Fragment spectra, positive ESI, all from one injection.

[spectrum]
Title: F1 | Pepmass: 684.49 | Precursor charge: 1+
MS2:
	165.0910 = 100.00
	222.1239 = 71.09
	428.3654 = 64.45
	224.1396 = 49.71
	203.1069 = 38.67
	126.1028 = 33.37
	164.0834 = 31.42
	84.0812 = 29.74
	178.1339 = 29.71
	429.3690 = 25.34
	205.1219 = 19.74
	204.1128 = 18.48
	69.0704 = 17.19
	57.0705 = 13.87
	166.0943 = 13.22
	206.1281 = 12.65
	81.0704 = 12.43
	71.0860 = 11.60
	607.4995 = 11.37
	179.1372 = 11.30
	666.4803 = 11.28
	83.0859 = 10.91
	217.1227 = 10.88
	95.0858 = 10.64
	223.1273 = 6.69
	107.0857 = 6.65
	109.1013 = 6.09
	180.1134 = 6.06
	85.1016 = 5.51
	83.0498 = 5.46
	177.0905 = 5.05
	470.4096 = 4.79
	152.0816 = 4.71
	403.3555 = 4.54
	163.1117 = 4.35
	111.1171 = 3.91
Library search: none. No formula scored well. Low-mass fragments fit 109.1013 C8H13+, 107.0857 C8H11+, 95.0858 C7H11+, 85.1016 C6H13+, 84.0812 C5H10N+, 83.0859 C6H11+, 83.0498 C5H7O+, 81.0704 C6H9+, 71.0860 C5H11+, 69.0704 C5H9+, 57.0705 C4H9+. Possible markers: 84.0812 (lysine or pipecolate immonium). Observed at 9.2 min.

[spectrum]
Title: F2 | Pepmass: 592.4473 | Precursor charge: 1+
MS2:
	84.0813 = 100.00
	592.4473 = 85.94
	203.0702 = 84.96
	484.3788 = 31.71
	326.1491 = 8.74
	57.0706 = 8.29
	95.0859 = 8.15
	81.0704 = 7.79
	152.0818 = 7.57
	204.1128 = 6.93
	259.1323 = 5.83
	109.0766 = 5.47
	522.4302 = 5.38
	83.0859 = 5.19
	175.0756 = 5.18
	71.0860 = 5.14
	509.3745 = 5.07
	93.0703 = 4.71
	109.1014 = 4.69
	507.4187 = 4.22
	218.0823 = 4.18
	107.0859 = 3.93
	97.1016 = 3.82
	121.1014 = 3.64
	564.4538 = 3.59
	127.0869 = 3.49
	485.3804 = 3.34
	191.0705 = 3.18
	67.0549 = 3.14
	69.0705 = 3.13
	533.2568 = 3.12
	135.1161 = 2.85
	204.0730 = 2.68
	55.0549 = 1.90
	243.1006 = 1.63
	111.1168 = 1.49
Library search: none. No formula scored well. Low-mass fragments fit 152.0818 C7H10N3O+, 109.0766 C6H9N2+, 95.0859 C7H11+, 84.0813 C5H10N+, 83.0859 C6H11+, 81.0704 C6H9+, 71.0860 C5H11+, 57.0706 C4H9+. Possible markers: 84.0813 (lysine or pipecolate immonium). Observed at 9.2 min.

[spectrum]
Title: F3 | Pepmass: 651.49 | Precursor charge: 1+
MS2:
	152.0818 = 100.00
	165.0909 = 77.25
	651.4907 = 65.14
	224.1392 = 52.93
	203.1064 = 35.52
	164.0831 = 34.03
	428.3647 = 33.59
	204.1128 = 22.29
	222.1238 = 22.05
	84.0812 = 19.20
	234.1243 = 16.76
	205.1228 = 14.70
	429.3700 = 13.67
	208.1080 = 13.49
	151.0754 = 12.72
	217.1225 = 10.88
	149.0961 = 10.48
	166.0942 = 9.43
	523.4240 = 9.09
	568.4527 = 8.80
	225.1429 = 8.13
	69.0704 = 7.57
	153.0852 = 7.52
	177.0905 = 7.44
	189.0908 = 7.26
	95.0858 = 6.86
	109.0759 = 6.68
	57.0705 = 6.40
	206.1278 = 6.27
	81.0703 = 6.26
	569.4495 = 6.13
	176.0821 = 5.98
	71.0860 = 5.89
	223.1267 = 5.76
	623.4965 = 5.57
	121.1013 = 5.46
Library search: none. No formula scored well. Low-mass fragments fit 152.0818 C7H10N3O+, 149.0961 C10H13O+, 121.1013 C9H13+, 109.0759 C6H9N2+, 95.0858 C7H11+, 84.0812 C5H10N+, 81.0703 C6H9+, 71.0860 C5H11+, 69.0704 C5H9+, 57.0705 C4H9+. Possible markers: 84.0812 (lysine or pipecolate immonium). Observed at 9.2 min.

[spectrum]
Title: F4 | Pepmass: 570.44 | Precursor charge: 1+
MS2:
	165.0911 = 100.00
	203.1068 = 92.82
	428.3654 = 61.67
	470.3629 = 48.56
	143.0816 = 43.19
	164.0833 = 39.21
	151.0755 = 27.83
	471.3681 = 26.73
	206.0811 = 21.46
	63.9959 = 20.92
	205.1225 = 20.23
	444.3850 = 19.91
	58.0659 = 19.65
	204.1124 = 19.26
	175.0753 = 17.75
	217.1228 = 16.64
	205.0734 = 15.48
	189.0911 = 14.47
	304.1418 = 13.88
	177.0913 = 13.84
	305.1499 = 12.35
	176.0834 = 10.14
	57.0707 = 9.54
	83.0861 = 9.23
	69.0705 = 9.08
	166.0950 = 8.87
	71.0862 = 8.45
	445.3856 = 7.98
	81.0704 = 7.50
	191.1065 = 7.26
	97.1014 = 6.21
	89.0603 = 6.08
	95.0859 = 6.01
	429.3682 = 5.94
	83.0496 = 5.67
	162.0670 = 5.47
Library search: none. No formula scored well. Low-mass fragments fit 143.0816 C6H11N2O2+, 97.1014 C7H13+, 95.0859 C7H11+, 89.0603 C4H9O2+, 83.0861 C6H11+, 83.0496 C5H7O+, 81.0704 C6H9+, 71.0862 C5H11+, 69.0705 C5H9+, 58.0659 C3H8N+. Observed at 9.2 min.

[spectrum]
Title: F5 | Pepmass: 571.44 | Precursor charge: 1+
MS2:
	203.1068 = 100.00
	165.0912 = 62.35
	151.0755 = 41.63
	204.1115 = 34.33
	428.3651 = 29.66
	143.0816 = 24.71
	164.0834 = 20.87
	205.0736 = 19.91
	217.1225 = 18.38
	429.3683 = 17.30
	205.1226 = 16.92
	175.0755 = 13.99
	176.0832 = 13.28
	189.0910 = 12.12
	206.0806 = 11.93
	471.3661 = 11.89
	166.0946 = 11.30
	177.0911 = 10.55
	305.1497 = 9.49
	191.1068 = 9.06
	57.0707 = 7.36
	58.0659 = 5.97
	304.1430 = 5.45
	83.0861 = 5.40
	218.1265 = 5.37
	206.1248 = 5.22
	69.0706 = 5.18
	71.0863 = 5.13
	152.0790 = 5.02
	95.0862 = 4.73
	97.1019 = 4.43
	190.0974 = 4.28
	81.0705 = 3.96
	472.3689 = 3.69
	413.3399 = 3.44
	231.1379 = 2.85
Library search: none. No formula scored well. Low-mass fragments fit 143.0816 C6H11N2O2+, 83.0861 C6H11+, 71.0863 C5H11+, 69.0706 C5H9+, 58.0659 C3H8N+, 57.0707 C4H9+. Observed at 9.2 min.

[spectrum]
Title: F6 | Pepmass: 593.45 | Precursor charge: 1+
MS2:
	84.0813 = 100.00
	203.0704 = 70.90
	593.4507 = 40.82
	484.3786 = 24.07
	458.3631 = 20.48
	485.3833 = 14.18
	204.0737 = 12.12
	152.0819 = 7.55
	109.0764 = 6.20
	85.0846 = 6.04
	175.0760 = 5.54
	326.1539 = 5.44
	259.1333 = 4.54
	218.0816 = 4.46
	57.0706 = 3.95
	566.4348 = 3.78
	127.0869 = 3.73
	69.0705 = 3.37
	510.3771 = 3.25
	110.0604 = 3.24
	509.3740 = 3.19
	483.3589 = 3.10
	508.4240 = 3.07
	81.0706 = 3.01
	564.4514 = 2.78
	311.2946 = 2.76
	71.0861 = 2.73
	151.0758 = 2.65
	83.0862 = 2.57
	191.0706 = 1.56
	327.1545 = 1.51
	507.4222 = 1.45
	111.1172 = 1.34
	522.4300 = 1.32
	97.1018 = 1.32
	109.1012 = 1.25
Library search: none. No formula scored well. Low-mass fragments fit 152.0819 C7H10N3O+, 109.0764 C6H9N2+, 84.0813 C5H10N+. Possible markers: 84.0813 (lysine or pipecolate immonium). Observed at 9.2 min.

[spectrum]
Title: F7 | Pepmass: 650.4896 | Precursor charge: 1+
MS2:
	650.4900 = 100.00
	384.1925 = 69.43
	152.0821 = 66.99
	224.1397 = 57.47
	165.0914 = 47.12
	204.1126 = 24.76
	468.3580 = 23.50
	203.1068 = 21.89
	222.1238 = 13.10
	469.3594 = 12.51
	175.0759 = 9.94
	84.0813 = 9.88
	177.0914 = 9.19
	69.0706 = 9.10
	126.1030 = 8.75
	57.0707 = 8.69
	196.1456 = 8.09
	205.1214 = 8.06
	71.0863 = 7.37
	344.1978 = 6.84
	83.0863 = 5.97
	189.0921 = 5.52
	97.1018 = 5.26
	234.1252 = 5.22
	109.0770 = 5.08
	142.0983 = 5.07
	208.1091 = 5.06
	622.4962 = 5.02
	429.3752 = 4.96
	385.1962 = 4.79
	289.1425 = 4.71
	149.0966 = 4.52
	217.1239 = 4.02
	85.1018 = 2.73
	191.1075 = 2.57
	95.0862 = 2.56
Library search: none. No formula scored well. Low-mass fragments fit 152.0821 C7H10N3O+, 149.0966 C10H13O+, 97.1018 C7H13+, 84.0813 C5H10N+, 83.0863 C6H11+, 71.0863 C5H11+, 69.0706 C5H9+. Observed at 9.4 min.

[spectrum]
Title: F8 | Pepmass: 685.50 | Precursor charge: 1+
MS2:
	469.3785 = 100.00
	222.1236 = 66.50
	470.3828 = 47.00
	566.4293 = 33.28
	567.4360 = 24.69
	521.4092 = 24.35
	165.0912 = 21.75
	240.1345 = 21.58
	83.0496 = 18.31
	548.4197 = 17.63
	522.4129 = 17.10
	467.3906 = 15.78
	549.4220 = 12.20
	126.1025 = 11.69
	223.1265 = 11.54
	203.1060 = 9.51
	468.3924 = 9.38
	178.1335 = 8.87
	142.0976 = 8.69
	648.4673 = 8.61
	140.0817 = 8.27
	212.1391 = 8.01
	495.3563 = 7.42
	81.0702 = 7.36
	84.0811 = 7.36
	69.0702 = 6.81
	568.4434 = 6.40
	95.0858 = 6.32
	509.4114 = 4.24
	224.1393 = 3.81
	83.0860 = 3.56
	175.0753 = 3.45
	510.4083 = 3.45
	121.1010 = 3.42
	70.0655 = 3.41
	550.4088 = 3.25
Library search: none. No formula scored well. Low-mass fragments fit 142.0976 C6H12N3O+, 140.0817 C6H10N3O+, 95.0858 C7H11+, 84.0811 C5H10N+, 83.0496 C5H7O+, 81.0702 C6H9+, 69.0702 C5H9+. Observed at 9.5 min.

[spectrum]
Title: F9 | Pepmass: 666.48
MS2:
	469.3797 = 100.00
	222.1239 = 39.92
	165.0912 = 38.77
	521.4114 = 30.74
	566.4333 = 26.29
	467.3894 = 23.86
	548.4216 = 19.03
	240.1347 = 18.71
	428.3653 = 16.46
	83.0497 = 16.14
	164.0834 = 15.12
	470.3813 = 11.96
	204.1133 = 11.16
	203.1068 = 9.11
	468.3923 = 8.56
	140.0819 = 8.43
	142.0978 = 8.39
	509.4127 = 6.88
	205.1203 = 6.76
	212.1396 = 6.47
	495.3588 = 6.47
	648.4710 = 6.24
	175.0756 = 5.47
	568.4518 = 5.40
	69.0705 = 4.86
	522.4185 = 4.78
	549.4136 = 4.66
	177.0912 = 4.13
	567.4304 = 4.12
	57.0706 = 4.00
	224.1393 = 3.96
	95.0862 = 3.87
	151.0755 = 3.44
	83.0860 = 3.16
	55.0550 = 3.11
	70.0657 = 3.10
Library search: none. No formula scored well. Low-mass fragments fit 142.0978 C6H12N3O+, 140.0819 C6H10N3O+, 83.0497 C5H7O+. Observed at 9.5 min.

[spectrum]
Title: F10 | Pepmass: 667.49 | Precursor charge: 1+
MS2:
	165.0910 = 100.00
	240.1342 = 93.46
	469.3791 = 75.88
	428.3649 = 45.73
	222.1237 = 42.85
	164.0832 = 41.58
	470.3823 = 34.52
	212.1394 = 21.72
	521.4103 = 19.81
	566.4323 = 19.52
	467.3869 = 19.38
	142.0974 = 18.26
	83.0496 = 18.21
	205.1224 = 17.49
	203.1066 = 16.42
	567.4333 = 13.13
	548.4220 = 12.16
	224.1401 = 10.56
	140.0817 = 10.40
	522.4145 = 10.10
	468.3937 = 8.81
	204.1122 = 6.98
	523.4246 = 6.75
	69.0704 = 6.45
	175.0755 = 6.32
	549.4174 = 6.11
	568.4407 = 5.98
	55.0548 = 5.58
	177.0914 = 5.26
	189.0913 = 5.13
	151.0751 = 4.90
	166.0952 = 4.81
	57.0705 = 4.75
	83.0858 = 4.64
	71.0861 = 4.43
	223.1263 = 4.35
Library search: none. No formula scored well. Low-mass fragments fit 142.0974 C6H12N3O+, 140.0817 C6H10N3O+, 83.0496 C5H7O+, 69.0704 C5H9+, 55.0548 C4H7+. Observed at 9.5 min.

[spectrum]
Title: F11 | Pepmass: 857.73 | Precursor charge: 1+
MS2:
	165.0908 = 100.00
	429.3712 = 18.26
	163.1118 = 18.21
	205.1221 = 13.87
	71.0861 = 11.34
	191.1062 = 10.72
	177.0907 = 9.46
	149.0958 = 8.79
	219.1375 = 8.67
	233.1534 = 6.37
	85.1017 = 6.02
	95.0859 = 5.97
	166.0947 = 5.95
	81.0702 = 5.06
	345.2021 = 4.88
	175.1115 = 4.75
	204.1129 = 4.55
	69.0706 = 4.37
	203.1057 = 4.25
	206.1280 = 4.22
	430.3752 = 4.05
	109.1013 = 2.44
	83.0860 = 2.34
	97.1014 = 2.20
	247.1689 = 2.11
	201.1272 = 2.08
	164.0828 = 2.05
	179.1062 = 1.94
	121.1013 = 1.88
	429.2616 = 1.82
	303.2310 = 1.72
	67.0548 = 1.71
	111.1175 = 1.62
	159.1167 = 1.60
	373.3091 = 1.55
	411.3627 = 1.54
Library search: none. No formula scored well. Low-mass fragments fit 163.1118 C11H15O+, 95.0859 C7H11+, 85.1017 C6H13+, 81.0702 C6H9+, 71.0861 C5H11+. Observed at 9.6 min.

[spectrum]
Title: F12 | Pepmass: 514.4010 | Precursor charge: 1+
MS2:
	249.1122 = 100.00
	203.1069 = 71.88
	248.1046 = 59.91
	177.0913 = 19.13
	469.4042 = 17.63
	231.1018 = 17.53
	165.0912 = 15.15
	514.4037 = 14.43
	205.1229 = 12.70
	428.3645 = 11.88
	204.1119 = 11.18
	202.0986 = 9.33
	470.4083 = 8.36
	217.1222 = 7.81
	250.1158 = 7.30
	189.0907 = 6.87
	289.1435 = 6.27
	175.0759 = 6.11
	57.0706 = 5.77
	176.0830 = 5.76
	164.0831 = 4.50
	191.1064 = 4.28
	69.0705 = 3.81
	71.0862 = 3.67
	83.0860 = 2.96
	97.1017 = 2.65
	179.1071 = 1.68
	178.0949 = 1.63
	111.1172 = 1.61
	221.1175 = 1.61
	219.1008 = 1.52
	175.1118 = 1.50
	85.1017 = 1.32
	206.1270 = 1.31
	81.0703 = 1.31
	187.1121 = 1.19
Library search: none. No formula scored well. Low-mass fragments fit 57.0706 C4H9+. Observed at 9.6 min.

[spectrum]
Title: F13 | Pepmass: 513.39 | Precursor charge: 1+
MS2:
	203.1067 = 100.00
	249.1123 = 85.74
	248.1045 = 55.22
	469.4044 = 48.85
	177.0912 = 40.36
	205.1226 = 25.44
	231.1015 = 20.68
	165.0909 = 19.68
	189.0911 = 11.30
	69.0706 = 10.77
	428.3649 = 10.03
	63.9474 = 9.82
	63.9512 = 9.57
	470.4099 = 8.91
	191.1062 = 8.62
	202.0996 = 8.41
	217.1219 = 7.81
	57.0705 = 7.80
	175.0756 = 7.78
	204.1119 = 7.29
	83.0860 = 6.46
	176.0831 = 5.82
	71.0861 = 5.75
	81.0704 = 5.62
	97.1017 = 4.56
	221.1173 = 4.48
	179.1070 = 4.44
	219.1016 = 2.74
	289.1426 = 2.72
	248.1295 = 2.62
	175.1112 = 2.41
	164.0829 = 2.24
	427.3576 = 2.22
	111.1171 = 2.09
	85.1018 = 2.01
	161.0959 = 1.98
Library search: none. No formula scored well. Low-mass fragments fit 83.0860 C6H11+, 81.0704 C6H9+, 71.0861 C5H11+, 69.0706 C5H9+, 57.0705 C4H9+. Observed at 9.6 min.

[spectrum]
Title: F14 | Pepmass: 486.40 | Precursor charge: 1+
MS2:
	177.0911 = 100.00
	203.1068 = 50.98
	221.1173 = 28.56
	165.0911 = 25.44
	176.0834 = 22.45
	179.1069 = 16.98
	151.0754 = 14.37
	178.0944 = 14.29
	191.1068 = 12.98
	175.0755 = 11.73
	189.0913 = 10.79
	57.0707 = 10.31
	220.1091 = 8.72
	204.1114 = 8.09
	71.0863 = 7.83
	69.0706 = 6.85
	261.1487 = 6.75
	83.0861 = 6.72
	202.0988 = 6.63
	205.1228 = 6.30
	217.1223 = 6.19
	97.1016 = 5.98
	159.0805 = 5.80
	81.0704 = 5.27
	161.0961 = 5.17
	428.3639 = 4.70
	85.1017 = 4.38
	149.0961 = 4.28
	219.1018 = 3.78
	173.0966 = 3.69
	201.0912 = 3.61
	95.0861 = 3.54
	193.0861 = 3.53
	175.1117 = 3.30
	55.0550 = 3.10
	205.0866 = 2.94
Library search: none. No formula scored well. Low-mass fragments fit 97.1016 C7H13+, 83.0861 C6H11+, 81.0704 C6H9+, 71.0863 C5H11+, 69.0706 C5H9+. Observed at 9.7 min.

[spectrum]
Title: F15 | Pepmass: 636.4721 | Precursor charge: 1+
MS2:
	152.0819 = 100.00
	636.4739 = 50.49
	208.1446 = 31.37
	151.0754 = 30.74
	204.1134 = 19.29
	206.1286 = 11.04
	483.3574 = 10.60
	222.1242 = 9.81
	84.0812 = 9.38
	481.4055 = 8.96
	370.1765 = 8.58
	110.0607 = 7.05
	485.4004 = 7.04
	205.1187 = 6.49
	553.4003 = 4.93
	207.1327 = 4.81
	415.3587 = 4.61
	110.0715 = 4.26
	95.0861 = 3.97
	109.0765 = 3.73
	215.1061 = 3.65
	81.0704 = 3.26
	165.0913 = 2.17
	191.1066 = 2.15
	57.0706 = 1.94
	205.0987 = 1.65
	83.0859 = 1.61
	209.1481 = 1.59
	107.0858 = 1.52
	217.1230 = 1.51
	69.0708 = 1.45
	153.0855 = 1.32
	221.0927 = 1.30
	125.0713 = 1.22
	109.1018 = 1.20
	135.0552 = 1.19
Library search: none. No formula scored well. Low-mass fragments fit 152.0819 C7H10N3O+, 110.0607 C6H8NO+, 84.0812 C5H10N+. Observed at 9.7 min.

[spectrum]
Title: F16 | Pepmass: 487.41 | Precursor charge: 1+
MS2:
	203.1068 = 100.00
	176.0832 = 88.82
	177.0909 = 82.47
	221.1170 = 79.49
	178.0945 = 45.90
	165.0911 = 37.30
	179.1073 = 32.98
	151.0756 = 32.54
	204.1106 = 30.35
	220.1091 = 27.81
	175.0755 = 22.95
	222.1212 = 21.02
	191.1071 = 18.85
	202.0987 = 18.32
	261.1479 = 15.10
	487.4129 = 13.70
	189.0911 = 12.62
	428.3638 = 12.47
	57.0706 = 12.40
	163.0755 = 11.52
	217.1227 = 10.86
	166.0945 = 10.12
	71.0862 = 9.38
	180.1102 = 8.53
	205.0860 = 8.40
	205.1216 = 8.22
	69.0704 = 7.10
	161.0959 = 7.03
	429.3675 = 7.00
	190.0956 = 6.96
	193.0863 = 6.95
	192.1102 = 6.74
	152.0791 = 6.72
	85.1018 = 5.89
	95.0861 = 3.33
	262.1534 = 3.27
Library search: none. No formula scored well. Low-mass fragments fit 85.1018 C6H13+, 71.0862 C5H11+, 69.0704 C5H9+, 57.0706 C4H9+. Observed at 9.8 min.

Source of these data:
Species: Euphorbiaceae
MS platform: Q-Exactive Plus
Preparation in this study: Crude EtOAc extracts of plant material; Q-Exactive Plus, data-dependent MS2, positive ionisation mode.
Setting: New Caledonia
Extract: ethyl acetate
Method: Q-Exactive Plus, ddMS2, positive mode
Material: plant crude extract
Title: New Caledonian Euphorbiaceae part1
MassIVE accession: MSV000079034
